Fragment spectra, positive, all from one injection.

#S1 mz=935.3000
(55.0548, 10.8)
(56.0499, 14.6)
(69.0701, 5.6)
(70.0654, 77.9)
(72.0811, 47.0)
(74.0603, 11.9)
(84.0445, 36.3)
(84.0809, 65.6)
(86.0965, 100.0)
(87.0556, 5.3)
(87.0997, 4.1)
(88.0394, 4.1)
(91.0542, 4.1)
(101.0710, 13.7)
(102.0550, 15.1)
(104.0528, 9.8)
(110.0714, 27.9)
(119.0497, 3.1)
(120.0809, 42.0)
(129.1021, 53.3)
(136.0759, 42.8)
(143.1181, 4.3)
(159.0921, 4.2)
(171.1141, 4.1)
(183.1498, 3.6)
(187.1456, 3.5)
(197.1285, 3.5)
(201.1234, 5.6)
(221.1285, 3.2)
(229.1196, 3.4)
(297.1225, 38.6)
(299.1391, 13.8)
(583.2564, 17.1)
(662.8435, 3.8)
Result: By mass alone: 136.0759 C8H10NO+, 120.0809 C8H10N+, 110.0714 C5H8N3+, 102.0550 C4H8NO2+, 101.0710 C4H9N2O+, 87.0556 C3H7N2O+, 86.0965 C5H12N+, 84.0809 C5H10N+, 84.0445 C4H6NO+, 74.0603 C3H8NO+, 72.0811 C4H10N+, 70.0654 C4H8N+, 69.0701 C5H9+, 56.0499 C3H6N+, 55.0548 C4H7+. Often a marker: 136.0759 (tyrosine immonium), 120.0809 (phenylalanine immonium), 110.0714 (histidine immonium); isomers are possible. Formula: undetermined. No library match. RT 4.5 min.

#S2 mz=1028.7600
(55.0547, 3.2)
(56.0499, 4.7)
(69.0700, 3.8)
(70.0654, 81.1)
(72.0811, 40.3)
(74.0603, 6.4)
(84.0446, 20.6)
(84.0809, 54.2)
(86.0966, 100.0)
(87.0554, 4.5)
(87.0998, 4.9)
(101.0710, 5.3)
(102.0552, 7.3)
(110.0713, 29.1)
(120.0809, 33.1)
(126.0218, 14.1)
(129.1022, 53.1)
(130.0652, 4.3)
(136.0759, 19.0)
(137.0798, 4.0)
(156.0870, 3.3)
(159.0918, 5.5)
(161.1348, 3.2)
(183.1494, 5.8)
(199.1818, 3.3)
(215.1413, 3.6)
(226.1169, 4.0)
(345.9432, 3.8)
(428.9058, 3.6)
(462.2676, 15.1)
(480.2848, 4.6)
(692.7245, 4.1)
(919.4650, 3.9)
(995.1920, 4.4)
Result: By mass alone: 159.0918 C10H11N2+, 136.0759 C8H10NO+, 120.0809 C8H10N+, 110.0713 C5H8N3+, 102.0552 C4H8NO2+, 101.0710 C4H9N2O+, 86.0966 C5H12N+, 84.0809 C5H10N+, 84.0446 C4H6NO+, 74.0603 C3H8NO+, 72.0811 C4H10N+, 70.0654 C4H8N+. Often a marker: 136.0759 (tyrosine immonium), 120.0809 (phenylalanine immonium), 110.0713 (histidine immonium); isomers are possible. Formula: undetermined. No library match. RT 4.5 min.

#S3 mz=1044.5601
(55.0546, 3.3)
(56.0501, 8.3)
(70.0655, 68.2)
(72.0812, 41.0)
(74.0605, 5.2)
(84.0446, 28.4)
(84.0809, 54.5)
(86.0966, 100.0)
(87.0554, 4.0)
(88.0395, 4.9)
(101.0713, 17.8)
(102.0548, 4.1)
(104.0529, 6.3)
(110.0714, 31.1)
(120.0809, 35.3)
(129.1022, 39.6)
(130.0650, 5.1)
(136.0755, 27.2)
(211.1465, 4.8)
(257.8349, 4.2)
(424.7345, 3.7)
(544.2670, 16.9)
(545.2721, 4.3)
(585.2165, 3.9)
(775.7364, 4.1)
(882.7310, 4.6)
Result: By mass alone: 136.0755 C8H10NO+, 130.0650 C9H8N+, 120.0809 C8H10N+, 110.0714 C5H8N3+, 101.0713 C4H9N2O+, 86.0966 C5H12N+, 84.0809 C5H10N+, 84.0446 C4H6NO+, 74.0605 C3H8NO+, 72.0812 C4H10N+, 70.0655 C4H8N+, 56.0501 C3H6N+. Often a marker: 136.0755 (tyrosine immonium), 120.0809 (phenylalanine immonium), 110.0714 (histidine immonium); isomers are possible. Formula: undetermined. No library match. RT 4.6 min.

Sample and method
Organism: Mus musculus
Instrument: Q Exactive
Sample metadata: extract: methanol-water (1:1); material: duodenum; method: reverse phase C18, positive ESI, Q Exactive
Dataset: ABX 3D Mouse Plates 1-16
Accession: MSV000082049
